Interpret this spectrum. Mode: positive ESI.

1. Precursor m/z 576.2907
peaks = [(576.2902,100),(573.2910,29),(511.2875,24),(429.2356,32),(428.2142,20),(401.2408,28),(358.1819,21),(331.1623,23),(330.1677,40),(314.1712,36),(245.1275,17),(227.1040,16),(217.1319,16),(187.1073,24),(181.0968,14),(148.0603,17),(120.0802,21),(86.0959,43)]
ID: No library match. Formula: undetermined. Small ions: 120.0802 C8H10N+, 86.0959 C5H12N+. Observed at 1.4 min.

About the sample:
Organism or sample type: Escherichia coli
MS platform: maXis 4G
Preparation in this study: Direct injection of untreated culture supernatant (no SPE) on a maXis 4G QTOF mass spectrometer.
Material: culture supernatant
Setting: American Gut bloom isolates
Method: direct injection, maXis 4G
Extract: untreated, no SPE
Project: AMG Bloom Attack untreated supernatant
